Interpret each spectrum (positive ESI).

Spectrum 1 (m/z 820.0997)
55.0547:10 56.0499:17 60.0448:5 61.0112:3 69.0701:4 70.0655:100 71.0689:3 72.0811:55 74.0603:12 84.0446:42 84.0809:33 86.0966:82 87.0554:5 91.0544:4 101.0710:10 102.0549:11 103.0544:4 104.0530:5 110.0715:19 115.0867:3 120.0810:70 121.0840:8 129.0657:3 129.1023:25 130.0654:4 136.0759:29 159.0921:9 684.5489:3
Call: Fragments with one fitting formula: 159.0921 C10H11N2+, 136.0759 C8H10NO+, 129.1023 C6H13N2O+, 120.0810 C8H10N+, 110.0715 C5H8N3+, 102.0549 C4H8NO2+, 101.0710 C4H9N2O+, 86.0966 C5H12N+, 84.0809 C5H10N+, 84.0446 C4H6NO+, 74.0603 C3H8NO+, 72.0811 C4H10N+, 70.0655 C4H8N+, 56.0499 C3H6N+, 55.0547 C4H7+. Commonly read as 136.0759 (tyrosine immonium), 120.0810 (phenylalanine immonium), 110.0715 (histidine immonium), though other structures fit. No formula scored well. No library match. Eluted at 5.1 min.

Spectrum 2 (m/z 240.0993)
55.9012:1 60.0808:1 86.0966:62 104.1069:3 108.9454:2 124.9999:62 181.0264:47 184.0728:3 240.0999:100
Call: [M]+ of C8H19NO5P; a weak lead is C[N+](C)(C)CCOP(=O)(O)OCCC=O or something close to it. Eluted at 5.9 min.
Candidates, with the chance of each: Glycero-3-phosphocholine, C[N+](C)(C)CCOP(=O)([O-])OCC(O)CO as [M+H-H2O]+ (30%); C[N+](C)(C)CCOP(=O)(O)OCCC=O as [M]+ (21%); C[N+](C)(C)CCOP(=O)([O-])OCC1CO1 as [M+H]+ (6%); 2-oxopropyl 2-(trimethylazaniumyl)ethyl phosphate, CC(=O)COP(=O)([O-])OCC[N+](C)(C)C as [M]+ (6%); other (37%)
Assigned peaks: m/z 86.0966 C5H12N+ (loss of C3H7O5P); m/z 104.1069 C5H14NO+ (loss of C3H5O4P); m/z 124.9999 C2H6O4P+ (loss of C6H13NO); m/z 181.0264 C5H10O5P+ (loss of C3H9N); m/z 184.0728 C5H15NO4P+ (loss of C3H4O); m/z 240.0999 precursor

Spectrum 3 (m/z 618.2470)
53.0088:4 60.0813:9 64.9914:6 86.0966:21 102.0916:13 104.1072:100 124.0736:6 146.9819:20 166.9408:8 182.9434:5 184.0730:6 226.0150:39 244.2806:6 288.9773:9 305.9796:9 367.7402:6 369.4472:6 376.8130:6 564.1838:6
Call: Fragments with one fitting formula: 104.1072 C5H14NO+, 102.0916 C5H12NO+, 86.0966 C5H12N+, 60.0813 C3H10N+. Commonly read as 104.1072 (choline), though other structures fit. No formula scored well. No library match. Eluted at 6.2 min.

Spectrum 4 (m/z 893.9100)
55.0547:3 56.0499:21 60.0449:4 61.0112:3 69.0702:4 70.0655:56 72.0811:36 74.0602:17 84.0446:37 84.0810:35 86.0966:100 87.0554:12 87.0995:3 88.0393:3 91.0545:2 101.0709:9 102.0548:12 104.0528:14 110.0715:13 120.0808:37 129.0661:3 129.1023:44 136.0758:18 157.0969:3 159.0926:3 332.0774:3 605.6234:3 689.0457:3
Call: Fragments with one fitting formula: 136.0758 C8H10NO+, 129.1023 C6H13N2O+, 120.0808 C8H10N+, 110.0715 C5H8N3+, 102.0548 C4H8NO2+, 101.0709 C4H9N2O+, 87.0554 C3H7N2O+, 86.0966 C5H12N+, 84.0810 C5H10N+, 84.0446 C4H6NO+, 74.0602 C3H8NO+, 72.0811 C4H10N+, 70.0655 C4H8N+, 56.0499 C3H6N+. Commonly read as 136.0758 (tyrosine immonium), 120.0808 (phenylalanine immonium), 86.0966 (leucine or isoleucine immonium), though other structures fit. No formula scored well. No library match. Eluted at 5.4 min.

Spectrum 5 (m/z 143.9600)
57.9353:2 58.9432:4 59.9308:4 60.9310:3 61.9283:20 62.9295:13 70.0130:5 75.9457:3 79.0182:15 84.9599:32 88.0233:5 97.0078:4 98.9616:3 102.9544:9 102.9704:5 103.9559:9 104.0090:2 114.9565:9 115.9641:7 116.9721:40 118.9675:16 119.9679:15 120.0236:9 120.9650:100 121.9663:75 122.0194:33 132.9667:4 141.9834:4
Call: Reads as inorganic or metal-containing ion. Eluted at 6.4 min.

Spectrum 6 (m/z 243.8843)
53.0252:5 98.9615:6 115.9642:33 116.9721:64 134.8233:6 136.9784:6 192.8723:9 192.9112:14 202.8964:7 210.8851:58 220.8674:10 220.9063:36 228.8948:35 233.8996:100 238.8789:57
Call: Reads as inorganic or metal-containing ion. Eluted at 6.3 min.

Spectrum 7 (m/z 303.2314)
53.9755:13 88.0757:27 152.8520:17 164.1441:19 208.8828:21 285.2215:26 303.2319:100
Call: The ion is C20H31O2+. This scan alone may not settle the call. Eluted at 5.7 min.

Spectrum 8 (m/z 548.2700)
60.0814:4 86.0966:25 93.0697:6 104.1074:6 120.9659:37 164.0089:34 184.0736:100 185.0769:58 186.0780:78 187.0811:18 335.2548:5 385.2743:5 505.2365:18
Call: Fragments with one fitting formula: 104.1074 C5H14NO+, 93.0697 C7H9+, 86.0966 C5H12N+. No formula scored well. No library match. Eluted at 5.9 min.

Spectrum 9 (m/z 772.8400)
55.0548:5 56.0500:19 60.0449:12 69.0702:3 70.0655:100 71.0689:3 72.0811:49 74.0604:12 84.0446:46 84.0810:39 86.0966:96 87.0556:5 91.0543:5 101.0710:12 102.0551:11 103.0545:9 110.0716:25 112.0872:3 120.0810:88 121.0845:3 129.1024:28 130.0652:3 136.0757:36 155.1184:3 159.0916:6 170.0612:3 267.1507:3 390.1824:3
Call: Fragments with one fitting formula: 159.0916 C10H11N2+, 136.0757 C8H10NO+, 129.1024 C6H13N2O+, 120.0810 C8H10N+, 110.0716 C5H8N3+, 103.0545 C8H7+, 102.0551 C4H8NO2+, 101.0710 C4H9N2O+, 91.0543 C7H7+, 87.0556 C3H7N2O+, 86.0966 C5H12N+, 84.0810 C5H10N+, 84.0446 C4H6NO+, 74.0604 C3H8NO+, 72.0811 C4H10N+, 70.0655 C4H8N+, 60.0449 C2H6NO+, 56.0500 C3H6N+. Commonly read as 136.0757 (tyrosine immonium), 120.0810 (phenylalanine immonium), 110.0716 (histidine immonium), though other structures fit. No formula scored well. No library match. Eluted at 5.1 min.

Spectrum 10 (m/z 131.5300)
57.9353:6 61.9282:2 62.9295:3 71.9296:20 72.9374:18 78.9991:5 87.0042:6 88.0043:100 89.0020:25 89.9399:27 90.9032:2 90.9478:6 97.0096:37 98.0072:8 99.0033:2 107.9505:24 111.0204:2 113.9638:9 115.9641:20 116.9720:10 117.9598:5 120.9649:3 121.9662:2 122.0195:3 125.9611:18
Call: Reads as inorganic or metal-containing ion. This scan alone may not settle the call. Eluted at 6.4 min.

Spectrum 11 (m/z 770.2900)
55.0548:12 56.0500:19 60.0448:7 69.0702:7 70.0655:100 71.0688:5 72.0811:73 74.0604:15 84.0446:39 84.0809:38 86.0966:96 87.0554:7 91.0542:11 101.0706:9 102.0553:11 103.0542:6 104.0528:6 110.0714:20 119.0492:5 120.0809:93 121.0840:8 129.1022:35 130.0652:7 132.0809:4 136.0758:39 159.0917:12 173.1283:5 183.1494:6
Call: Fragments with one fitting formula: 159.0917 C10H11N2+, 136.0758 C8H10NO+, 130.0652 C9H8N+, 129.1022 C6H13N2O+, 120.0809 C8H10N+, 110.0714 C5H8N3+, 103.0542 C8H7+, 102.0553 C4H8NO2+, 101.0706 C4H9N2O+, 91.0542 C7H7+, 87.0554 C3H7N2O+, 86.0966 C5H12N+, 84.0809 C5H10N+, 84.0446 C4H6NO+, 74.0604 C3H8NO+, 72.0811 C4H10N+, 70.0655 C4H8N+, 69.0702 C5H9+, 60.0448 C2H6NO+, 56.0500 C3H6N+, 55.0548 C4H7+. Commonly read as 136.0758 (tyrosine immonium), 120.0809 (phenylalanine immonium), 110.0714 (histidine immonium), though other structures fit. No formula scored well. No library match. Eluted at 5.0 min.

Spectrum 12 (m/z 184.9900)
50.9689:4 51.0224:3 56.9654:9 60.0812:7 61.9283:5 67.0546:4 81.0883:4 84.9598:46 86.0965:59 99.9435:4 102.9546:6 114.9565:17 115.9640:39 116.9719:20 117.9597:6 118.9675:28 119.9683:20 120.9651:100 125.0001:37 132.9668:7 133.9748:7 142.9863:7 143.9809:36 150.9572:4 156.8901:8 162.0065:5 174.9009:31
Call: Reads as inorganic or metal-containing ion. Eluted at 5.7 min.

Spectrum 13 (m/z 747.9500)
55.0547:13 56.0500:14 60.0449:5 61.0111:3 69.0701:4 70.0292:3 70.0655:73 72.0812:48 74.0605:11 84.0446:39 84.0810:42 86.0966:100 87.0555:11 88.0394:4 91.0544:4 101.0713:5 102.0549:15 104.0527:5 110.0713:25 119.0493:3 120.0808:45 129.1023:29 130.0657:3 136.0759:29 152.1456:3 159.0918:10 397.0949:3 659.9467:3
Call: Fragments with one fitting formula: 159.0918 C10H11N2+, 136.0759 C8H10NO+, 129.1023 C6H13N2O+, 120.0808 C8H10N+, 110.0713 C5H8N3+, 102.0549 C4H8NO2+, 101.0713 C4H9N2O+, 87.0555 C3H7N2O+, 86.0966 C5H12N+, 84.0810 C5H10N+, 84.0446 C4H6NO+, 74.0605 C3H8NO+, 72.0812 C4H10N+, 70.0655 C4H8N+, 56.0500 C3H6N+, 55.0547 C4H7+. Commonly read as 136.0759 (tyrosine immonium), 120.0808 (phenylalanine immonium), 110.0713 (histidine immonium), though other structures fit. No formula scored well. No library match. Eluted at 4.7 min.

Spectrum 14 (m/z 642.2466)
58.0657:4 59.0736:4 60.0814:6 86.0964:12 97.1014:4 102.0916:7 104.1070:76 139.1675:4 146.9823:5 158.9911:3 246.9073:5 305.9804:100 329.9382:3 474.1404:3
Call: Fragments with one fitting formula: 104.1070 C5H14NO+, 102.0916 C5H12NO+, 86.0964 C5H12N+, 60.0814 C3H10N+. Commonly read as 104.1070 (choline), though other structures fit. No formula scored well. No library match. Eluted at 5.9 min.

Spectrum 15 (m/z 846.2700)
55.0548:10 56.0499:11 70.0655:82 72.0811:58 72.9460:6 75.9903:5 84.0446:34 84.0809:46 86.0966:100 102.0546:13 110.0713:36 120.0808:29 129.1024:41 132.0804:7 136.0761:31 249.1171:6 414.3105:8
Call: Fragments with one fitting formula: 136.0761 C8H10NO+, 132.0804 C9H10N+, 129.1024 C6H13N2O+, 120.0808 C8H10N+, 110.0713 C5H8N3+, 102.0546 C4H8NO2+, 86.0966 C5H12N+, 84.0809 C5H10N+, 84.0446 C4H6NO+, 72.0811 C4H10N+, 70.0655 C4H8N+, 56.0499 C3H6N+, 55.0548 C4H7+. Commonly read as 136.0761 (tyrosine immonium), 120.0808 (phenylalanine immonium), 110.0713 (histidine immonium), though other structures fit. No formula scored well. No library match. Eluted at 5.8 min.

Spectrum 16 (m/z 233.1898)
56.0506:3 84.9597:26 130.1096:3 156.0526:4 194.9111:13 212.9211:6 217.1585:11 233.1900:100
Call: Ion formula probably C16H25O+. This scan alone may not settle the call. Eluted at 5.8 min.

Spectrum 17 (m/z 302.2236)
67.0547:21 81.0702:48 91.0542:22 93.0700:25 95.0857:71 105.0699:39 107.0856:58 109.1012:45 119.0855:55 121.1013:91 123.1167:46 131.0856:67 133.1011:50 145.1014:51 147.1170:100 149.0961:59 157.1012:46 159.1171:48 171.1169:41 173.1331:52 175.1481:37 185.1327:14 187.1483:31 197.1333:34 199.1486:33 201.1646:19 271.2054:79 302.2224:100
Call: Fragments with one fitting formula: 173.1331 C13H17+, 171.1169 C13H15+, 159.1171 C12H15+, 157.1012 C12H13+, 149.0961 C10H13O+, 147.1170 C11H15+, 145.1014 C11H13+, 133.1011 C10H13+, 131.0856 C10H11+, 123.1167 C9H15+, 121.1013 C9H13+, 119.0855 C9H11+, 109.1012 C8H13+, 107.0856 C8H11+, 105.0699 C8H9+, 95.0857 C7H11+, 93.0700 C7H9+, 91.0542 C7H7+, 81.0702 C6H9+, 67.0547 C5H7+. Commonly read as 91.0542 (benzyl or tropylium), though other structures fit. Candidate ion formulas, none certain: C16H33NO2P+, score 0.15; C18H28N3O+, score 0.09. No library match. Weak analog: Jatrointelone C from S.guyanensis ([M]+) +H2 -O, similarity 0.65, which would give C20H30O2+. Eluted at 6.6 min.

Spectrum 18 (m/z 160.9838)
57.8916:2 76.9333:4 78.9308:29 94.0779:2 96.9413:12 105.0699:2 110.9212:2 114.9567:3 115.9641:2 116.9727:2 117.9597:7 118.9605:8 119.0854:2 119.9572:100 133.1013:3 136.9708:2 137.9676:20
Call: Reads as inorganic or metal-containing ion. Eluted at 6.5 min.

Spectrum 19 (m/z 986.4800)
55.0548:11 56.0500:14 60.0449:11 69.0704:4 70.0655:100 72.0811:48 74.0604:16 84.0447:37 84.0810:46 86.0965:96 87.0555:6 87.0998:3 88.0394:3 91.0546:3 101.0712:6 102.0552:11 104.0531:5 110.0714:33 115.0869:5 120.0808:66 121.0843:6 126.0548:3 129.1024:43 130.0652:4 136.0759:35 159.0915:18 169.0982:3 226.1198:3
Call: Fragments with one fitting formula: 159.0915 C10H11N2+, 136.0759 C8H10NO+, 129.1024 C6H13N2O+, 120.0808 C8H10N+, 110.0714 C5H8N3+, 102.0552 C4H8NO2+, 101.0712 C4H9N2O+, 87.0555 C3H7N2O+, 86.0965 C5H12N+, 84.0810 C5H10N+, 84.0447 C4H6NO+, 74.0604 C3H8NO+, 72.0811 C4H10N+, 70.0655 C4H8N+, 60.0449 C2H6NO+, 56.0500 C3H6N+, 55.0548 C4H7+. Commonly read as 159.0915 (tryptophan immonium), 136.0759 (tyrosine immonium), 120.0808 (phenylalanine immonium), though other structures fit. No formula scored well. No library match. Eluted at 5.1 min.

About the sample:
Sample origin: Mus musculus
Instrument: Q Exactive
Preparation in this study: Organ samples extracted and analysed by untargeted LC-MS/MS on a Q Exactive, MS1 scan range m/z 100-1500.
Material: liver
Sex: female
Dataset: ABX 3D Mouse Plates 22-28
